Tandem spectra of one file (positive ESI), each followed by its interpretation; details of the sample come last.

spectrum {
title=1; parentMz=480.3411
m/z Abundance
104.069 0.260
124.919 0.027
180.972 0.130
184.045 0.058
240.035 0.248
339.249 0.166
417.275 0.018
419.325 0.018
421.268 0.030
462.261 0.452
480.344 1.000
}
Tentative composition C24H51NO6P+. This scan alone may not settle the call. RT = 1260 s

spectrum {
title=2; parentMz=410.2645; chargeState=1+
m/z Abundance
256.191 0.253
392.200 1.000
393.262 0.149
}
Tentative composition C19H41NO6P+. This scan alone may not settle the call. Some main peaks are unassigned, so the spectrum may be mixed. RT = 959 s

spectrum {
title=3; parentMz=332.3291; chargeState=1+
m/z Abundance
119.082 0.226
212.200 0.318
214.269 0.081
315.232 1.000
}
Ion formula C23H42N+; adduct and structure open. This scan alone may not settle the call. Some main peaks are unassigned, so the spectrum may be mixed. RT = 1014 s

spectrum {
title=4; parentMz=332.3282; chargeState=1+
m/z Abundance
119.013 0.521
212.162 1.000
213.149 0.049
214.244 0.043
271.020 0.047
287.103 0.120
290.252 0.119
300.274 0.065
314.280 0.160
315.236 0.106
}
Tentative composition C23H42N+. Some main peaks are unassigned, so the spectrum may be mixed. RT = 938 s

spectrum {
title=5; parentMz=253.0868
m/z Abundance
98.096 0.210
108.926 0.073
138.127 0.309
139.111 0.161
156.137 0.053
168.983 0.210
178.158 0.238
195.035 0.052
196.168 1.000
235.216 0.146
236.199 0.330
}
By mass alone: 139.111 C9H15O+. RT = 940 s

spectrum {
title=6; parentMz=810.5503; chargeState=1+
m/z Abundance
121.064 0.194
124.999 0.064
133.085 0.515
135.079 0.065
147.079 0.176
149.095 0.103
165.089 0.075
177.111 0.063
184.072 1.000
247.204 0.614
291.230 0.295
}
By mass alone: 135.079 C9H11O+, 133.085 C6H13O3+, 121.064 C8H9O+. Possible markers: 133.085 (polyethylene glycol unit). RT = 880 s

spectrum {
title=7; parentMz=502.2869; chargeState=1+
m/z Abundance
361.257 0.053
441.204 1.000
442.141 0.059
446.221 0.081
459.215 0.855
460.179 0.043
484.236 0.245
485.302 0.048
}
Ion formula C23H46NNaO7P+; adduct and structure open. This scan alone may not settle the call. Some main peaks are unassigned, so the spectrum may be mixed. RT = 1200 s

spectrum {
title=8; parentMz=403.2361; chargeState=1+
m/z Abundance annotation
174.090 0.100 C11H12NO+
176.106 0.074 C11H14NO+
188.106 0.452 C12H14NO+
202.121 0.230 C13H16NO+
213.113 0.116 C14H15NO+•
216.137 0.116 C14H18NO+ (loss of C12H13NO)
228.137 0.479 C15H18NO+ (loss of C11H13NO)
345.157 0.109 C22H21N2O2+ (loss of C4H10)
347.173 0.105 C22H23N2O2+ (loss of C4H8)
359.173 0.054 C23H23N2O2+ (loss of C3H8)
360.181 0.058 C23H24N2O2+•
373.188 0.569 C24H25N2O2+ (loss of C2H6)
388.212 0.243 C25H28N2O2+•
403.235 1.000 C26H31N2O2+ (precursor)
}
Tentative composition C26H31N2O2+. This scan alone may not settle the call. Estimated probability 0.73. RT = 1032 s

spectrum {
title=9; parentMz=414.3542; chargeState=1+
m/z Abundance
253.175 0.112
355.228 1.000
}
Tentative composition C24H48NO4+. This scan alone may not settle the call. Some main peaks are unassigned, so the spectrum may be mixed. RT = 1256 s

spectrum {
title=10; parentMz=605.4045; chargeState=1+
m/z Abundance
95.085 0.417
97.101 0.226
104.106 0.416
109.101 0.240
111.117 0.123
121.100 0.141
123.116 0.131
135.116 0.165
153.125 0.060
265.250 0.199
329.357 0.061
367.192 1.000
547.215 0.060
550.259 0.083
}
By mass alone: 135.116 C10H15+, 123.116 C9H15+, 121.100 C9H13+, 111.117 C8H15+, 109.101 C8H13+, 104.106 C5H14NO+, 97.101 C7H13+, 95.085 C7H11+. Possible markers: 104.106 (choline). Ranked ion formulas (unconfirmed): C41H53N2O2+ (73% of fragment height). RT = 893 s

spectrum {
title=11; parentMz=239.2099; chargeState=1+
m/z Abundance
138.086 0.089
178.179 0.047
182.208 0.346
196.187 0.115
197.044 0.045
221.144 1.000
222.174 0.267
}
Ion formula C14H27N2O+; adduct and structure open. This scan alone may not settle the call. Some main peaks are unassigned, so the spectrum may be mixed. RT = 1202 s

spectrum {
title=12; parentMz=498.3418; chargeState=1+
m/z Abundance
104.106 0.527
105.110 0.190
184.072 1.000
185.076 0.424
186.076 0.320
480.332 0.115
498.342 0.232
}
Tentative composition C24H51NO7P+. What was isolated is the M+2 isotope of that ion. Estimated probability 0.74. RT = 1187 s

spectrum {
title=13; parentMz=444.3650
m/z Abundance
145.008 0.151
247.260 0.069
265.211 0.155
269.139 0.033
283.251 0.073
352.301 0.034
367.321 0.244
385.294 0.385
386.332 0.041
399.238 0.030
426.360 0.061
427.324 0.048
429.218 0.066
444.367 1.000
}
Tentative composition C25H50NO5+. RT = 1191 s

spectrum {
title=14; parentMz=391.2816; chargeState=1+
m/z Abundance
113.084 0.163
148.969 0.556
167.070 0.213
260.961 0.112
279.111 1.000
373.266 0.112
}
Ion formula C24H39O4+; adduct and structure open. This scan alone may not settle the call. Some main peaks are unassigned, so the spectrum may be mixed. RT = 1166 s

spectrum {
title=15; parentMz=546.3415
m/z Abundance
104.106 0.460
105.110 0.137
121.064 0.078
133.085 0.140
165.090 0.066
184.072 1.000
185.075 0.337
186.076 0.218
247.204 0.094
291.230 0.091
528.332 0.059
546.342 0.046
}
By mass alone: 133.085 C6H13O3+, 121.064 C8H9O+, 104.106 C5H14NO+. Possible markers: 104.106 (choline). RT = 963 s

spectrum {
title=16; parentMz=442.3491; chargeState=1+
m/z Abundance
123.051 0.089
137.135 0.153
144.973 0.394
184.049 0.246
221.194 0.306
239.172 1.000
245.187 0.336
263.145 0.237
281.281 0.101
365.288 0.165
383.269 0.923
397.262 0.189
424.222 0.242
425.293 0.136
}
Tentative composition C25H48NO5+. This scan alone may not settle the call. RT = 898 s

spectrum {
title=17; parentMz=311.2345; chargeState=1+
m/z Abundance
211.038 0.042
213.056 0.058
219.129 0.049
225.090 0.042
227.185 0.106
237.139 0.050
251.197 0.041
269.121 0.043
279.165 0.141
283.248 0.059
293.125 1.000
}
Ion formula C22H31O+; adduct and structure open. This scan alone may not settle the call. Some main peaks are unassigned, so the spectrum may be mixed. RT = 1255 s

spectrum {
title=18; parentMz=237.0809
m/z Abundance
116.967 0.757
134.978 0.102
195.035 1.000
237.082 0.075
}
Reads as calcium adduct ion (CaC8H21O3S+). Estimated probability 0.93. RT = 1058 s

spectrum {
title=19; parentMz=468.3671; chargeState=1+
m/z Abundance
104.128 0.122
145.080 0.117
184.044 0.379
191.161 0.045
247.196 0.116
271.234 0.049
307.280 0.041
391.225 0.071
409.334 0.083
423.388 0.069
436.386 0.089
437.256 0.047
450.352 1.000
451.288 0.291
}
Tentative composition C27H50NO5+. This scan alone may not settle the call. RT = 993 s

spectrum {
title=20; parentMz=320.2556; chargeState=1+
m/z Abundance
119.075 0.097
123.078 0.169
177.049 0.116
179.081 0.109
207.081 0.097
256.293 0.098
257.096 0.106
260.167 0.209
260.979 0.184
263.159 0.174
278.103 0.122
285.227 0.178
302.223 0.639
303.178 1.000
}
Tentative composition C20H34NO2+. Some main peaks are unassigned, so the spectrum may be mixed. RT = 1023 s

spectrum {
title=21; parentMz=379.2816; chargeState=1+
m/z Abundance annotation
95.085 0.108 C7H11+
119.085 0.103 C9H11+
121.101 0.226 C9H13+
133.100 0.126 C10H13+
135.116 0.162 C10H15+
147.116 0.102 C11H15+
149.132 0.168 C11H17+
161.132 0.174 C12H17+
163.147 0.194 C12H19+
175.147 0.172 C13H19+
269.225 0.108 C20H29+ (loss of C3H10O4)
287.235 1.000 C20H31O+ (loss of C3H8O3)
305.246 0.177 C20H33O2+ (loss of C3H6O2)
379.282 0.264 C23H39O4+ (precursor)
}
C23H39O4+; most likely C23H38O4 as [M+H]+. No structure assigned. Estimated probability 0.97. RT = 1200 s

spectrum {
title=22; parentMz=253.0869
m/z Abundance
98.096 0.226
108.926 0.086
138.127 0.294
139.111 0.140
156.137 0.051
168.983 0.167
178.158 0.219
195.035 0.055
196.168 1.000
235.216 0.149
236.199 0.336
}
By mass alone: 139.111 C9H15O+. RT = 999 s

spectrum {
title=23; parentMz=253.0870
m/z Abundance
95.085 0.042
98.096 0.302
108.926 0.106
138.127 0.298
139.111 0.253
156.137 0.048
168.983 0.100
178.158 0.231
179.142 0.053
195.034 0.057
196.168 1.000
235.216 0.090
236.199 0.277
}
By mass alone: 139.111 C9H15O+. RT = 1233 s

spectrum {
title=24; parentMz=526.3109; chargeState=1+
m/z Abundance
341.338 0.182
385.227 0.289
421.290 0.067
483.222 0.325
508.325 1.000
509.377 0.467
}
Tentative composition C24H49NO9P+. This scan alone may not settle the call. Some main peaks are unassigned, so the spectrum may be mixed. RT = 1071 s

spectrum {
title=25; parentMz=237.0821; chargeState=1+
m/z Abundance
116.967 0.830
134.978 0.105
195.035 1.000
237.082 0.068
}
Reads as calcium adduct ion (CaC8H21O3S+). Estimated probability 0.93. RT = 990 s

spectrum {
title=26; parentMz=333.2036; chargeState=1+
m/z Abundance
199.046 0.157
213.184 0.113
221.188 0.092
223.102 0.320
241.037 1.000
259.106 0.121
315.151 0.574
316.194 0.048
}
Ion formula C20H29O4+; adduct and structure open. This scan alone may not settle the call. Some main peaks are unassigned, so the spectrum may be mixed. RT = 1240 s

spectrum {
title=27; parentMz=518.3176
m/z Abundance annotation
146.981 0.624 C2H5NaO4P+
313.272 0.338 C19H37O3+
459.246 1.000 C21H41NaO7P+ (loss of C3H9N)
518.318 0.379 C24H50NNaO7P+ (precursor)
}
A weak lead: LPC 16:0, C24H50NO7P, [M+Na]+. Estimated probability 0.64. RT = 1035 s

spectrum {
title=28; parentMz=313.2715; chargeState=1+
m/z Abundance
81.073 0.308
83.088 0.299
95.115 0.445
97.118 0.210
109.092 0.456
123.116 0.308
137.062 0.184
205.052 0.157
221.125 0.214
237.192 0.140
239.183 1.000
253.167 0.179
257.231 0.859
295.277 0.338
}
By mass alone: 123.116 C9H15+. RT = 1151 s

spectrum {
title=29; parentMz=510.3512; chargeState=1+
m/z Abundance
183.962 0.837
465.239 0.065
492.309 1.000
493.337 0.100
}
Tentative composition C25H53NO7P+. Some main peaks are unassigned, so the spectrum may be mixed. RT = 1199 s

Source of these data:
Source: Mus musculus
Sample metadata: material: lung; strain: C57BL/6J; method: LC-MS/MS lipidomics, HSS T3 column, Velos Orbitrap, positive mode
Dataset: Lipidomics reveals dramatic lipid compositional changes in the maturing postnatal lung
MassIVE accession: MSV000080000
